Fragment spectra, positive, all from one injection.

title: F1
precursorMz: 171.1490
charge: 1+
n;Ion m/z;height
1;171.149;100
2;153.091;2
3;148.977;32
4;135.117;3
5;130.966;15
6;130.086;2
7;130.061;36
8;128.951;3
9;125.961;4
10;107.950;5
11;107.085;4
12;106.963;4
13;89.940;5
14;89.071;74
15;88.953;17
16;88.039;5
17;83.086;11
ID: C9H19N2O+; most likely C9H18N2O as [M+H]+. No structure assigned. tR 105 s.

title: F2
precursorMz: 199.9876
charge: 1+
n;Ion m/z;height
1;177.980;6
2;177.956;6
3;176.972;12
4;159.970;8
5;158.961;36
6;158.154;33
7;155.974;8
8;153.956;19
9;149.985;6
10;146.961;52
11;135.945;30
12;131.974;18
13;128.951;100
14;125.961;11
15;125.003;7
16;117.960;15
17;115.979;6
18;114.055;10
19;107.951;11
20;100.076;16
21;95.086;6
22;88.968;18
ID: Reads as inorganic or metal-containing ion. tR 103 s.

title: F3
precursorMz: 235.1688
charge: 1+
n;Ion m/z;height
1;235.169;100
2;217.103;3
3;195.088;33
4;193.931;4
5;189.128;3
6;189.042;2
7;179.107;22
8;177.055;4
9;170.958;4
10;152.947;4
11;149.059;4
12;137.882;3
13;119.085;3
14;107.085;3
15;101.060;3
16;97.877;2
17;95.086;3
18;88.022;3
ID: Ion formula probably C15H23O2+. tR 104 s.

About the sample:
Instrument: Q Exactive
Run type: blank
Method: C18 UHPLC, Q Exactive, positive mode
Project: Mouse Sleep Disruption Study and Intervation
